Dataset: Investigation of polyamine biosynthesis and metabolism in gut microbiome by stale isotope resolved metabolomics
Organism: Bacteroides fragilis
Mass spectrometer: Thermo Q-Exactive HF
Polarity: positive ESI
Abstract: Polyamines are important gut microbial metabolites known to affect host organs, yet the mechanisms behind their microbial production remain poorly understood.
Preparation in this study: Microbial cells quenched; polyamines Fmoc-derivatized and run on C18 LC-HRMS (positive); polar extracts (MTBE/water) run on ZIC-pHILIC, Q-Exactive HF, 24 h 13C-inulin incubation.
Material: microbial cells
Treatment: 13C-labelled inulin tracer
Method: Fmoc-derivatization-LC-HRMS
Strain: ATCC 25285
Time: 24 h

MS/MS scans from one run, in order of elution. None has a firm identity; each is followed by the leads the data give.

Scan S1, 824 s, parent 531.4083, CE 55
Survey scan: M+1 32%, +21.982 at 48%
[55.0187 = 9 C3H3O+, 57.0707 = 35 C4H9+, 58.9958 = 8 C2H3S+, 69.0706 = 5 C5H9+, 71.0863 = 19 C5H11+, 73.0291 = 30 C3H5O2+, 77.0063 = 19 C2H5OS+, 85.1018 = 8 C6H13+, 105.0010 = 100 C3H5O2S+, 119.0859 = 19 C9H11+]
Result: Likely CCCCCCCCCCCCOC(=O)CCSCCC(=O)OCCCCCCC(O)CCCCC or a close isomer (C30H58O5S, [M+H]+). Class: Carboxylic acids and derivatives.
Ranked candidates for C30H58O5S [M+H]+: Didodecyl 3,3'-sulphinylbispropionate, CCCCCCCCCCCCOC(=O)CC[S+]([O-])CCC(=O)OCCCCCCCCCCCC: 0.30 | CCCCCCCCCCCCOC(=O)CCSCCC(=O)OCCCCCCC(O)CCCCC: 0.05 | CCCCCCCCCCCCOC(=O)CCSCC(O)C(=O)OCCCCCCCCCCCC: 0.04 | CC(C)CCCCCCCCCOC(=O)CC[S+]([O-])CCC(=O)OCCCCCCCCCC(C)C (in silico): 0.03 | CCCCCCCCCCCCOC(=O)CCSCCC(=O)OCCCCCCCCCCCCO (in silico): 0.03 | not listed: 0.55

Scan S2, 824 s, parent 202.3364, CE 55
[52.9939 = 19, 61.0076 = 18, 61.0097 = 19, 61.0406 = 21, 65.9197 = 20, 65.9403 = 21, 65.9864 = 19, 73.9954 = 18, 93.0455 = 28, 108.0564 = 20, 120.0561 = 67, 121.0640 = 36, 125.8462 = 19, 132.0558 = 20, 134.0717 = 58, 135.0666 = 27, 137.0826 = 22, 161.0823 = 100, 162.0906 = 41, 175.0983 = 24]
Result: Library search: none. No confident formula.

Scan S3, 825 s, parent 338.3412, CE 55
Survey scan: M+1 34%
[53.0031 = 6 C3HO+, 53.0395 = 6 C4H5+, 55.0551 = 84 C4H7+, 57.0343 = 18 C3H5O+, 57.0707 = 55 C4H9+, 65.9064 = 5, 67.0550 = 39 C5H7+, 69.0706 = 100 C5H9+, 71.0863 = 19 C5H11+, 79.0549 = 19 C6H7+, 81.0706 = 45 C6H9+, 83.0862 = 54 C6H11+, 86.0607 = 18 C4H8NO+, 91.0549 = 5 C7H7+, 93.0705 = 32 C7H9+, 95.0862 = 50 C7H11+, 97.0652 = 15 C6H9O+, 97.1018 = 24 C7H13+, 100.0762 = 9 C5H10NO+, 107.0859 = 17 C8H11+, 109.1017 = 15 C8H13+, 111.0807 = 11 C7H11O+, 121.1015 = 15 C9H13+, 123.1173 = 7 C9H15+, 133.1063 = 5, 135.1172 = 12 C10H15+, 179.0858 = 7, 180.0894 = 6, 194.1445 = 5, 217.1218 = 4, 229.8757 = 4, 296.2942 = 10, 304.8693 = 11]
Result: Tentatively the lipid FA 22:1 amide (C22H43NO, [M+H]+).

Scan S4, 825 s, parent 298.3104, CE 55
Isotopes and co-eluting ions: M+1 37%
[55.0551 = 64 C4H7+, 57.0343 = 25 C3H5O+, 57.0708 = 68 C4H9+, 61.0584 = 9, 65.9490 = 8, 67.0550 = 51 C5H7+, 68.0582 = 8, 69.0706 = 62 C5H9+, 70.0658 = 33 C4H8N+, 71.0499 = 19 C4H7O+, 71.0863 = 28 C5H11+, 81.0705 = 100 C6H9+, 83.0862 = 30 C6H11+, 84.9452 = 9, 93.0704 = 17 C7H9+, 95.0861 = 72 C7H11+, 97.1017 = 16 C7H13+, 108.0250 = 8, 109.1016 = 28 C8H13+, 133.8580 = 8, 247.0919 = 8, 280.3000 = 25, 295.9572 = 9, 298.3109 = 11 C19H40NO+ precursor]
Result: C19H40NO+; most likely C19H39NO as [M+H]+. No structure assigned.

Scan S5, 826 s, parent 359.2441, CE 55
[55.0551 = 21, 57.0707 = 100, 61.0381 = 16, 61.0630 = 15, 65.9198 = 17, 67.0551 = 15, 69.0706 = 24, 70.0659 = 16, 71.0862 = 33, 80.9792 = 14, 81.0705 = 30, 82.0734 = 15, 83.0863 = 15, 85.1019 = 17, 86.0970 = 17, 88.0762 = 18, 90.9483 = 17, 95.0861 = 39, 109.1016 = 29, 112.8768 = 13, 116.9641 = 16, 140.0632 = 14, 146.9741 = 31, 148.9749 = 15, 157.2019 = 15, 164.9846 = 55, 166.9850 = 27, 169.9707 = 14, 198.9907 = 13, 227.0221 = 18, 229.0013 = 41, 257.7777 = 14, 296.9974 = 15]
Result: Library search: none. No confident formula. Fragments with one fitting formula: 109.1016 C8H13+, 95.0861 C7H11+, 88.0762 C4H10NO+, 86.0970 C5H12N+, 85.1019 C6H13+, 83.0863 C6H11+, 81.0705 C6H9+, 71.0862 C5H11+, 70.0659 C4H8N+, 69.0706 C5H9+. Commonly read as 86.0970 (leucine or isoleucine immonium), 70.0659 (proline immonium), though other structures fit.

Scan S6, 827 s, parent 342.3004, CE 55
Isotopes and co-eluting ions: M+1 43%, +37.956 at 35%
[55.0551 = 29 C4H7+, 57.0707 = 45 C4H9+, 58.0661 = 13, 67.0550 = 31 C5H7+, 69.0705 = 36 C5H9+, 71.0861 = 16 C5H11+, 76.0317 = 14 C6H4+•, 81.0706 = 38 C6H9+, 83.0863 = 16 C6H11+, 86.0607 = 92, 93.0703 = 24 C7H9+, 95.0861 = 41 C7H11+, 97.0654 = 21 C6H9O+, 130.0652 = 14, 139.0028 = 21, 167.0474 = 14, 170.1093 = 13, 176.0137 = 13, 199.0455 = 14, 203.0115 = 100, 241.7909 = 13, 268.2984 = 16, 295.9046 = 16, 304.8833 = 32, 327.1126 = 38, 340.1203 = 66]
Result: Composition C20H40NO3+; not identified further.

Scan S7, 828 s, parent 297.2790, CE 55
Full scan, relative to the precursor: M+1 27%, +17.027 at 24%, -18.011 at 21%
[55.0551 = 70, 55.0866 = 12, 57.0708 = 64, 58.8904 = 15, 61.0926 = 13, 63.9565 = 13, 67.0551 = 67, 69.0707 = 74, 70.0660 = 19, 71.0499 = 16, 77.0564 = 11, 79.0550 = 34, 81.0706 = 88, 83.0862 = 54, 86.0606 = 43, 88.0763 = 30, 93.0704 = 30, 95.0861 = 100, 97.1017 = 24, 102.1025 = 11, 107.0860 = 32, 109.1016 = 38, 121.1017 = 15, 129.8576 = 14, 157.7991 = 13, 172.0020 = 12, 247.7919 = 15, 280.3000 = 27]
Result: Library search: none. No confident formula. Fragments with one fitting formula: 109.1016 C8H13+, 97.1017 C7H13+, 95.0861 C7H11+, 93.0704 C7H9+, 88.0763 C4H10NO+, 86.0606 C4H8NO+, 83.0862 C6H11+, 81.0706 C6H9+, 79.0550 C6H7+, 71.0499 C4H7O+, 70.0660 C4H8N+, 69.0707 C5H9+, 67.0551 C5H7+. Commonly read as 70.0660 (proline immonium), though other structures fit.

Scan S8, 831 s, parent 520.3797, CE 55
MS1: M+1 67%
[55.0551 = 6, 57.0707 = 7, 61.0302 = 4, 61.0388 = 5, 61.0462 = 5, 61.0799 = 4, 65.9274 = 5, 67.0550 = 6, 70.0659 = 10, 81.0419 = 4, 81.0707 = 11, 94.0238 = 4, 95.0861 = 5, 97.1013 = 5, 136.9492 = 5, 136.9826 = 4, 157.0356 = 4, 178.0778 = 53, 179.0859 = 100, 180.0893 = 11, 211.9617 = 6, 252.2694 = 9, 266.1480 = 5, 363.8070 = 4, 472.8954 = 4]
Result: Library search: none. No confident formula. Fragments with one fitting formula: 81.0707 C6H9+, 70.0659 C4H8N+, 67.0550 C5H7+.

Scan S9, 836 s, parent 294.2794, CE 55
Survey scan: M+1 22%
[55.0550 = 26 C4H7+, 57.0707 = 29 C4H9+, 67.0550 = 19 C5H7+, 69.0706 = 28 C5H9+, 71.0498 = 10 C4H7O+, 71.0863 = 9 C5H11+, 79.0549 = 13 C6H7+, 81.0341 = 6 C5H5O+, 81.0706 = 35 C6H9+, 83.0497 = 7 C5H7O+, 83.0862 = 13 C6H11+, 91.0548 = 9 C7H7+, 93.0705 = 12 C7H9+, 94.0657 = 8 C6H8N+, 95.0497 = 19 C6H7O+, 95.0861 = 24 C7H11+, 97.0529 = 9, 97.0653 = 7 C6H9O+, 97.1016 = 7 C7H13+, 98.0606 = 39 C5H8NO+, 105.0705 = 6 C8H9+, 107.0861 = 9 C8H11+, 109.0652 = 11 C7H9O+, 109.1017 = 10 C8H13+, 110.0606 = 8 C6H8NO+, 112.0762 = 7 C6H10NO+, 127.0392 = 10, 140.0471 = 45, 141.0547 = 11, 153.0548 = 12, 225.1491 = 6, 239.1639 = 8, 253.1800 = 10, 266.2847 = 5 C18H36N+, 267.2318 = 7, 294.2794 = 100 C19H36NO+ precursor]
Result: Ion formula probably C19H36NO+.

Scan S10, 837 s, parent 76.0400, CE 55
[52.6492 = 4, 57.0456 = 5, 57.3394 = 4, 58.0296 = 30 C2H4NO+, 58.0660 = 5, 59.0374 = 68, 60.0543 = 4, 63.8194 = 4, 65.7659 = 4, 68.4366 = 5, 68.4969 = 5, 71.2996 = 4, 74.2538 = 4, 74.2584 = 6, 76.0400 = 100 C2H6NO2+ precursor]
Result: Ion formula probably C2H6NO2+.
Ranked candidates for C2H5NO2 [M+H]+: N,N-dihydroxyethenamine, C=CN(O)O: 0.11 | Glycine, NCC(=O)O: 0.08 | Nitroethane, CC[N+](=O)[O-]: 0.06 | 2-hydroxyacetamide, NC(=O)CO: 0.05 | Acetohydroxamic acid, CC(=O)NO: 0.04 | not listed: 0.66

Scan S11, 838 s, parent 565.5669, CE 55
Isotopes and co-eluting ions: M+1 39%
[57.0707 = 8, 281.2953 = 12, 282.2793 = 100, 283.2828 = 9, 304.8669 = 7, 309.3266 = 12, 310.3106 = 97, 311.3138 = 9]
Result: Composition C36H73N2O2+; not identified further.

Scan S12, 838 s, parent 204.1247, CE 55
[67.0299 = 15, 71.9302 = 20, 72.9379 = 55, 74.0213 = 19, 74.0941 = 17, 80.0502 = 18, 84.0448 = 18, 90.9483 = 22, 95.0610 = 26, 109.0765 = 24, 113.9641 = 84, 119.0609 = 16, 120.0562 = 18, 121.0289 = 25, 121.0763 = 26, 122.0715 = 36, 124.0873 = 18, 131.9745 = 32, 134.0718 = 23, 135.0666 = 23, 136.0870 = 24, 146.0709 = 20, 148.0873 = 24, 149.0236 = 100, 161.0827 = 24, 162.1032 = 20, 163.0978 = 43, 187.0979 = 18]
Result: Composition C10H14N5+; not identified further. This ion alone may not settle the call. The spectrum may be mixed.

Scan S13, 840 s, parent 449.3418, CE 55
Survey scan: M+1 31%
[55.0551 = 46 C4H7+, 57.0707 = 31 C4H9+, 69.0707 = 50 C5H9+, 71.0864 = 15 C5H11+, 81.0704 = 16 C6H9+, 83.0862 = 31 C6H11+, 95.0861 = 18 C7H11+, 97.1019 = 16 C7H13+, 105.0340 = 35 C7H5O+, 131.0858 = 17 C10H11+, 133.0287 = 23 C8H5O2+, 141.0700 = 15 C11H9+, 147.0442 = 17 C9H7O2+, 157.0650 = 21 C11H9O+, 159.0809 = 24 C11H11O+, 165.0700 = 20 C13H9+, 167.0859 = 15 C13H11+, 171.0807 = 48 C12H11O+, 178.0779 = 22 C14H10+•, 179.0859 = 31 C14H11+, 181.0649 = 16 C13H9O+, 187.0756 = 82 C12H11O2+, 193.1020 = 18 C15H13+, 195.0810 = 19 C14H11O+, 196.0884 = 23 C14H12O+•, 197.0966 = 24 C14H13O+, 199.0758 = 15 C13H11O2+, 208.0887 = 15 C15H12O+•, 210.0679 = 15 C14H10O2+•, 211.0755 = 42 C14H11O2+, 211.1122 = 15 C15H15O+, 221.0962 = 24 C16H13O+, 224.0835 = 30 C15H12O2+•, 225.0912 = 100 C15H13O2+, 238.0991 = 31 C16H14O2+•, 304.8721 = 14]
Result: C31H45O2+; most likely C31H44O2 as [M+H]+. No structure assigned. Class: Prenol lipids.
Ranked candidates for C31H44O2 [M+H]+: CC(=CCC1=C(C)C(=O)c2ccccc2C1=O)CCC=C(C)CCCC(C)CCCC(C)C: 0.34 | C#CC(C)(CCCC(C)CCCC(C)CCCC(C)C)C1=C(C)C(=O)c2ccccc2C1=O: 0.04 | not listed: 0.62

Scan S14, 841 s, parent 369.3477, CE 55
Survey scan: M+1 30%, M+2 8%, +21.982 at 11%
[55.0551 = 31 C4H7+, 57.0707 = 100 C4H9+, 67.0550 = 43 C5H7+, 69.0707 = 43 C5H9+, 71.0863 = 44 C5H11+, 74.0973 = 14 C4H12N+, 81.0705 = 71 C6H9+, 83.0073 = 12, 83.0863 = 23 C6H11+, 85.0769 = 13 C4H9N2+, 88.0762 = 74 C4H10NO+, 89.0798 = 15, 91.0548 = 22 C7H7+, 91.0578 = 12, 93.0705 = 36 C7H9+, 95.0862 = 79 C7H11+, 102.0918 = 53 C5H12NO+, 105.0704 = 42 C8H9+, 107.0862 = 25 C8H11+, 109.1018 = 42 C8H13+, 119.0859 = 29 C9H11+, 121.1015 = 18 C9H13+, 130.0652 = 14, 130.1593 = 86 C8H20N+, 131.0865 = 16 C10H11+, 133.1014 = 21 C10H13+, 135.1171 = 33 C10H15+, 144.1385 = 15 C8H18NO+, 147.1172 = 55 C11H15+, 161.1327 = 27 C12H17+, 162.8990 = 13, 256.2634 = 32, 304.8651 = 46, 312.3266 = 43, 313.3303 = 18, 367.3571 = 13]
Result: Ion formula probably C22H45N2O2+. The call may need more than this one scan.

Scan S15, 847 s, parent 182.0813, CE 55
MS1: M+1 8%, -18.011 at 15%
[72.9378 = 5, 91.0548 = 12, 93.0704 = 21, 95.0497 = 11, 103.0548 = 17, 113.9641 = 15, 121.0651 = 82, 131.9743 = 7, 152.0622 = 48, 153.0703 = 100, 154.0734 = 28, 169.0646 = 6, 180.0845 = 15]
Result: Composition C9H12NO3+; not identified further.
